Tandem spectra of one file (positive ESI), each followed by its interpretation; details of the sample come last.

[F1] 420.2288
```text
303.1711 7 C17H23N2O3+ (C8H7N lost)
299.1393 5 C17H19N2O3+ (C8H11N lost)
296.1480 21
295.1446 100 C18H19N2O2+ (C7H11NO lost)
291.1706 12 C16H23N2O3+ (C9H7N lost)
180.1021 22 C10H14NO2+
167.0899 7
166.0865 72 C9H12NO2+
130.0654 39 C9H8N+
```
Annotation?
Ion C25H30N3O3+, likely [M+H]+ of C25H29N3O3; structure open. Estimated probability 0.80. RT = 4.0 min

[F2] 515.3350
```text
515.3354 73 C29H48NaO6+ (precursor)
464.2830 10
436.3433 17
401.3061 7 C26H41O3+ (C3H7NaO3 lost)
384.2982 18
383.2949 100 C26H39O2+ (C3H9NaO4 lost)
366.2882 11
365.2842 39 C26H37O+ (C3H11NaO5 lost)
347.2742 11 C26H35+ (C3H13NaO6 lost)
305.2115 9 C19H29O3+
243.1749 7 C17H23O+
239.1800 6 C18H23+
225.1100 7 C10H18NaO4+
211.1482 9 C16H19+
204.1856 6
195.0994 8 C9H16NaO3+
183.1171 7 C14H15+
159.1169 8 C12H15+
157.1017 8 C12H13+
149.1329 7 C11H17+
149.0963 7 C10H13O+
147.1171 9 C11H15+
145.1014 9 C11H13+
142.9387 14
135.1169 11 C10H15+
133.1015 12 C10H13+
126.0224 8
121.1013 7
113.0962 18 C7H13O+
109.1016 10 C8H13+
107.0856 9 C8H11+
95.0857 13 C7H11+
93.0700 8 C7H9+
91.8904 16
81.0701 6 C6H9+
69.0703 10 C5H9+
```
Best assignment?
Tentative composition C29H48NaO6+. Estimated probability 0.53. RT = 4.0 min

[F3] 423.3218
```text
406.2678 32
405.3104 31
405.2644 100
371.2583 17
353.2480 21
351.2323 22
341.2483 35 C23H33O2+ (CH10N2O2 lost)
323.2375 16 C23H31O+ (CH12N2O3 lost)
257.1904 32
199.1484 20 C15H19+
173.1328 13 C13H17+
161.1329 16 C12H17+
159.1172 28 C12H15+
157.0964 20 C7H13N2O2+
149.1328 15 C11H17+
149.0963 15 C10H13O+
147.1171 29 C11H15+
145.1015 34 C11H13+
135.1170 23 C10H15+
133.1014 25 C10H13+
131.1182 43 C6H15N2O+
131.0857 27 C10H11+
130.0654 13 C9H8N+
121.1014 27
119.0858 22 C9H11+
115.0868 24 C5H11N2O+
114.0916 58 C6H12NO+
109.1013 26 C8H13+
107.0857 34 C8H11+
105.0701 31 C8H9+
95.0857 61 C7H11+
93.0701 58 C7H9+
81.0702 45 C6H9+
79.0545 14 C6H7+
72.0811 14 C4H10N+
67.0546 24 C5H7+
```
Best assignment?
Ion C24H43N2O4+, likely [M+H]+ of C24H42N2O4; structure open. This scan alone may not settle the call. Estimated probability 0.82. RT = 4.1 min

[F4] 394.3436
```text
394.3436 60 C23H44N3O2+ (precursor)
377.3168 9 C23H41N2O2+ (NH3 lost)
377.2804 6
361.2737 6
343.2641 18
325.2538 15
307.2422 7
278.2485 11 C18H32NO+ (C5H12N2O lost)
271.2067 16
269.1902 10
255.1742 7
253.1957 32
237.0760 6
157.1016 8 C12H13+
151.0758 5 C9H11O2+
145.1014 5 C11H13+
143.0859 5 C11H11+
133.1014 6 C10H13+
131.0857 6 C10H11+
123.1168 5 C9H15+
121.1015 12
119.0858 5 C9H11+
109.1012 9 C8H13+
107.0857 11 C8H11+
105.0701 9 C8H9+
100.0758 100 C5H10NO+
97.1013 5 C7H13+
95.0857 11 C7H11+
93.0700 6 C7H9+
91.0545 6 C7H7+
86.0966 5 C5H12N+
81.0702 20 C6H9+
72.0812 8 C4H10N+
70.0655 15 C4H8N+
69.0703 8 C5H9+
67.0547 6 C5H7+
```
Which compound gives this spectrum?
Tentative composition C23H44N3O2+. Estimated probability 0.64. RT = 4.1 min.
Chance of each structure for C23H43N3O2 [M+H]+: CCCCCC=CCC=CCCCC(=O)NCCCCNCCCNC(C)=O (in silico): 12%; other: 88%

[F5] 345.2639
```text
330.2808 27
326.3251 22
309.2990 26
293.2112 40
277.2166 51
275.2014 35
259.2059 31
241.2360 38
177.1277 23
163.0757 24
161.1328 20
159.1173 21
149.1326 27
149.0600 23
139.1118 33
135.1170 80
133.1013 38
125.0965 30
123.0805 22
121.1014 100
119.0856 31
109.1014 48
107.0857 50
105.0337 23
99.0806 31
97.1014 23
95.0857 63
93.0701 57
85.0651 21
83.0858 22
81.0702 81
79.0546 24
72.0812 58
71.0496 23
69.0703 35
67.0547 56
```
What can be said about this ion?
Low-mass fragments fit 139.1118 C9H15O+, 135.1170 C10H15+, 133.1013 C10H13+, 125.0965 C8H13O+, 123.0805 C8H11O+, 119.0856 C9H11+, 109.1014 C8H13+, 107.0857 C8H11+, 99.0806 C6H11O+, 97.1014 C7H13+, 95.0857 C7H11+, 93.0701 C7H9+, 85.0651 C5H9O+, 83.0858 C6H11+, 81.0702 C6H9+, 79.0546 C6H7+, 72.0812 C4H10N+, 71.0496 C4H7O+, 69.0703 C5H9+, 67.0547 C5H7+. RT = 4.1 min

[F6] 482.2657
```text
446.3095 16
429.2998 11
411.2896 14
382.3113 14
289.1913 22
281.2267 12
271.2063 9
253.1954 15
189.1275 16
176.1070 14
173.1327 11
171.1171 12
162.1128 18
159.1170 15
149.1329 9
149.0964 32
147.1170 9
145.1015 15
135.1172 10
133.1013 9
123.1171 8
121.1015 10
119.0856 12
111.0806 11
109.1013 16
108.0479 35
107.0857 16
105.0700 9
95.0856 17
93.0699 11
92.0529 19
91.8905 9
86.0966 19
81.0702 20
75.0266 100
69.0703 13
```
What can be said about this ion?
Low-mass fragments fit 173.1327 C13H17+, 171.1171 C13H15+, 162.1128 C7H16NO3+, 159.1170 C12H15+, 149.1329 C11H17+, 149.0964 C10H13O+, 147.1170 C11H15+, 145.1015 C11H13+, 135.1172 C10H15+, 133.1013 C10H13+, 123.1171 C9H15+, 119.0856 C9H11+, 111.0806 C7H11O+, 109.1013 C8H13+, 107.0857 C8H11+, 105.0700 C8H9+, 95.0856 C7H11+, 93.0699 C7H9+, 86.0966 C5H12N+, 81.0702 C6H9+, 69.0703 C5H9+. Often a marker: 86.0966 (leucine or isoleucine immonium); isomers are possible. RT = 4.1 min

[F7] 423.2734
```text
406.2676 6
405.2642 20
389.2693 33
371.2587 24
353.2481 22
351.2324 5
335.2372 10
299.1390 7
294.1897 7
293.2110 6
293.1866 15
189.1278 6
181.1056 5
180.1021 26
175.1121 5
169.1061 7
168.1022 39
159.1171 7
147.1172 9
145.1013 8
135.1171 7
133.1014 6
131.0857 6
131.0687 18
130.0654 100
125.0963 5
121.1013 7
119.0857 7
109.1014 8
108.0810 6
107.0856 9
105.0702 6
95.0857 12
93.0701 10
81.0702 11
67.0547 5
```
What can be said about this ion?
Composition C24H39O6+; not identified further. This scan alone may not settle the call. Much of the strong signal is not assigned to this ion. RT = 4.1 min

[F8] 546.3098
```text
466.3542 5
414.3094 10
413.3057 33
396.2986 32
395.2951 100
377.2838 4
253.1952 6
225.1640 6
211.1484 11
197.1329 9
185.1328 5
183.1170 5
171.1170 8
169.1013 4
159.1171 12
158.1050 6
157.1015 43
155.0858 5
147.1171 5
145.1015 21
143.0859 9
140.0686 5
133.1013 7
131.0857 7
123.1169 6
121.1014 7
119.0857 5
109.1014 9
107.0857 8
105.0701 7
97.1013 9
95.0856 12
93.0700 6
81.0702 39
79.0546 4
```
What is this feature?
Ion C27H48NO8S+, likely [M+NH4]+ of C27H44O8S; structure open. RT = 4.1 min

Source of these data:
Organism or sample type: Mus musculus
MS platform: Q Exactive
Method: C18 positive mode DDA Q Exactive
Material: feces
Title: Maternal Infant Mouse Antibiotics
